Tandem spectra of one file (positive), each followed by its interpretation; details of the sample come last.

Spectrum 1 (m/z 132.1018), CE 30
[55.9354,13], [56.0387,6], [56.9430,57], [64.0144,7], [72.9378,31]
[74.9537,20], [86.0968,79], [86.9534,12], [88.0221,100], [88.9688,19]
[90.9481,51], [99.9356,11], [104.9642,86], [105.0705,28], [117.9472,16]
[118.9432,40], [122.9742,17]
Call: Ion formula C6H14NO2+; adduct and structure open. Much of the strong signal is not assigned to this ion. Retention 330 s.

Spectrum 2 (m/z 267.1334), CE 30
[56.0506,8] = C3H6N+, [58.0659,5] = C3H8N+, [74.0608,100] = C3H8NO+, [81.0707,5] = C6H9+, [95.0862,7] = C7H11+
[109.1024,4], [120.0810,23] = C8H10N+, [136.0622,48], [166.0868,69] = C9H12NO2+, [167.0903,3]
[203.1174,3], [221.1292,11] = C12H17N2O2+ loss of CH2O2, [267.1342,4] = precursor
Call: [M+H]+ of C13H18N2O4; probably H-Thr-Phe-OH, CC(O)C(N)C(=O)NC(Cc1ccccc1)C(=O)O or a near isomer. Likely class: Carboxylic acids and derivatives. (p = 0.77). Retention 320 s.
Possible structures for C13H18N2O4 [M+H]+ (probability): H-Thr-Phe-OH, CC(O)C(N)C(=O)NC(Cc1ccccc1)C(=O)O (0.77); not listed (0.23)

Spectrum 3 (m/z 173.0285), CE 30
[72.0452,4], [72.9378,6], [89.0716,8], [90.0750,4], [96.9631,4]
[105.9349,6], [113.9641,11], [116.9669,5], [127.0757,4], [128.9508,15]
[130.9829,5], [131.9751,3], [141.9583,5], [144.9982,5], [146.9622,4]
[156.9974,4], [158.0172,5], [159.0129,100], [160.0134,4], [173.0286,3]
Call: Reads as inorganic or metal-containing ion. (p = 0.80). Retention 316 s.

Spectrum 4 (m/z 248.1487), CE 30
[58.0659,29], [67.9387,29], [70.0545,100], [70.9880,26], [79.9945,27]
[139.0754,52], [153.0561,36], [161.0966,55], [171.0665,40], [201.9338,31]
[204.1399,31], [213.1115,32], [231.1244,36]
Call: Tentative composition C11H22NO5+. A better scan would help confirm this. Retention 312 s.

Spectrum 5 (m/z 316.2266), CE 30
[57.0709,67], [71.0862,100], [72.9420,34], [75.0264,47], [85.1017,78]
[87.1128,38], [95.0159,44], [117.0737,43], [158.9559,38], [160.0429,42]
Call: Tentative composition C20H30NO2+. Much of the strong signal is not assigned to this ion. Retention 310 s.

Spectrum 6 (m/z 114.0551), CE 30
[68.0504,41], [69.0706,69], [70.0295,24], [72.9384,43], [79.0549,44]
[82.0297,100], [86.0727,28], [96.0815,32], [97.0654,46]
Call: Tentative composition C5H8NO2+. Retention 294 s.

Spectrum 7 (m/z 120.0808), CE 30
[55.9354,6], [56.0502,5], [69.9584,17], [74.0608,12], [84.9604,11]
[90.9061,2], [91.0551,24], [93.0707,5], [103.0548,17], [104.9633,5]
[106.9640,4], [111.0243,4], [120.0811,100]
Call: Ion formula C8H10N+; adduct and structure open. Retention 350 s.

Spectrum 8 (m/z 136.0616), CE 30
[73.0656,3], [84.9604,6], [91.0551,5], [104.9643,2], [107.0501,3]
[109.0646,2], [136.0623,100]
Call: Tentative composition C5H6N5+. A better scan would help confirm this. Retention 330 s.

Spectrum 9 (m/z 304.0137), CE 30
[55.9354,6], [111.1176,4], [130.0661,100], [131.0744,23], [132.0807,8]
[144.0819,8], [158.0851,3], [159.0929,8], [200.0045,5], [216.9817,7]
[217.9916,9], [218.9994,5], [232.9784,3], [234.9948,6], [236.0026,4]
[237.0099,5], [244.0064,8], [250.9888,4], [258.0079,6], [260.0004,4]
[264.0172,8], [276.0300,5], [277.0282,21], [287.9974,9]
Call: No formula scored well. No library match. Retention 308 s.

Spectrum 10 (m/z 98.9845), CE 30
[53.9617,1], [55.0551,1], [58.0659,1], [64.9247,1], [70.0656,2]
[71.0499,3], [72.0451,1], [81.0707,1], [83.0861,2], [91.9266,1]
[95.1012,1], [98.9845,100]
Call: No formula scored well. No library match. Retention 348 s.

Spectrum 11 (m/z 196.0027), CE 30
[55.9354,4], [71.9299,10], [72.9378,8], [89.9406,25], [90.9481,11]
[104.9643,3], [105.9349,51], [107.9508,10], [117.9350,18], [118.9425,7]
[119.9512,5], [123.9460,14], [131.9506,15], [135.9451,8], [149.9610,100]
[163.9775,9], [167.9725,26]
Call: Reads as inorganic or metal-containing ion. (p = 0.80). Retention 299 s.

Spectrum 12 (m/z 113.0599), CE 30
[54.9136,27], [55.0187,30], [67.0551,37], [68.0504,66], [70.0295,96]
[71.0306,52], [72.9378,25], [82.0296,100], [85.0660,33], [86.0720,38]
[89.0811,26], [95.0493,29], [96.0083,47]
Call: Likely formula C6H8O2 ([M+H]+, ion C6H9O2+). Much of the strong signal is not assigned to this ion. Retention 307 s.

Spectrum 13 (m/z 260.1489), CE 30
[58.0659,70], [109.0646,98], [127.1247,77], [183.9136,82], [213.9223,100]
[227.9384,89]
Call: Tentative composition C12H22NO5+. Much of the strong signal is not assigned to this ion. Retention 329 s.

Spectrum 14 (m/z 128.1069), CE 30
[57.0459,28], [69.1028,25], [72.9449,28], [82.0656,100] = C5H8N+ loss of C2H6O, [83.0861,86] = C6H11+ loss of CH3NO
[100.0760,46] = C5H10NO+ loss of C2H4
Call: Likely formula C7H13NO ([M+H]+, ion C7H14NO+). (p = 0.84). Retention 326 s.
Possible structures for C7H13NO [M+H]+ (probability): N-Cyclohexylformamide, O=CNC1CCCCC1 (0.24); Cyclohexanecarboxamide, NC(=O)C1CCCCC1 (0.04); not listed (0.72)

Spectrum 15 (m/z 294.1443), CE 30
[70.0662,12] = C4H8N+, [74.0614,5], [83.0609,28] = C4H7N2+, [84.0453,26] = C4H6NO+, [86.0969,6] = C5H12N+
[101.0717,17] = C4H9N2O+, [102.0385,4], [120.0810,37] = C8H10N+, [129.1023,6] = C6H13N2O+, [130.0660,40] = C9H8N+
[148.0424,30], [149.0231,7] = C8H5O3+, [166.0867,86] = C9H12NO2+, [167.0903,7], [186.0925,5] = C12H12NO+
[208.8822,4], [226.8943,5], [230.1307,9], [231.1138,64] = C13H15N2O2+ loss of CH5NO2, [233.9766,4]
[236.8779,11], [247.1121,4], [248.9013,6], [249.9736,4], [250.8945,4]
[254.8879,6], [276.1341,100], [277.1176,19]
Call: Likely formula C14H19N3O4 ([M+H]+, ion C14H20N3O4+). Likely class: Carboxylic acids and derivatives. (p = 0.98). Retention 307 s.
Possible structures for C14H19N3O4 [M+H]+ (probability): Gln-Phe, NC(=O)CCC(N)C(=O)NC(Cc1ccccc1)C(=O)O (0.49); not listed (0.51)

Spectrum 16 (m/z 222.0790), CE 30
[98.0607,18] = C5H8NO+, [144.0655,100] = C6H10NO3+ loss of C2H6OS, [145.0698,4]
Call: Likely formula C8H15NO4S ([M+H]+, ion C8H16NO4S+). Likely class: Carboxylic acids and derivatives. (p = 0.74). Retention 322 s.
Possible structures for C8H15NO4S [M+H]+ (probability): 2-acetamido-4-(2-hydroxyethylsulfanyl)butanoic acid, CC(=O)NC(CCSCCO)C(=O)O (0.28); 2-acetamido-4-ethylsulfinylbutanoic acid, CCS(=O)CCC(NC(C)=O)C(=O)O (0.14); not listed (0.58)

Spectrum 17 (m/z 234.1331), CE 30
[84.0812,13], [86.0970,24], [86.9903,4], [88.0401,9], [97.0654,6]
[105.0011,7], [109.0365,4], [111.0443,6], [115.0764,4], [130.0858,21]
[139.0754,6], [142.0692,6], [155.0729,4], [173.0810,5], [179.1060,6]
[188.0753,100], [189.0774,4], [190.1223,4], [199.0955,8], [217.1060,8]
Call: Ion formula C10H20NO5+; adduct and structure open. Much of the strong signal is not assigned to this ion. Retention 315 s.

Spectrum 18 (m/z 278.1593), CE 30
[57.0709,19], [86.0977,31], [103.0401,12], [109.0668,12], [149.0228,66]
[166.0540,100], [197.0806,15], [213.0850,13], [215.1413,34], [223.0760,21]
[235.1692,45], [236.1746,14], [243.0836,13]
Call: Tentative composition C12H24NO6+. Another ion of the same compound would help confirm this. Much of the strong signal is not assigned to this ion. Retention 338 s.

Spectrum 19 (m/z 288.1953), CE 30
[72.0817,4], [95.0502,7] = C6H7O+, [107.0501,24] = C7H7O+, [119.0863,100] = C9H11+, [120.0899,4]
[135.0802,28] = C9H11O+, [183.0673,3], [261.0526,29], [279.0647,13]
Call: Tentative composition C18H26NO2+. The call may need more than this one scan. (p = 0.83). Retention 312 s.

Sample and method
Organism or sample type: Homo sapiens
MS platform: Agilent 6545 QTOF
Genotype: KDM2B knockdown (shKDM2B)
Extract: 80% methanol
Strain: MDA-MB-231
Material: breast cancer cells
Sample: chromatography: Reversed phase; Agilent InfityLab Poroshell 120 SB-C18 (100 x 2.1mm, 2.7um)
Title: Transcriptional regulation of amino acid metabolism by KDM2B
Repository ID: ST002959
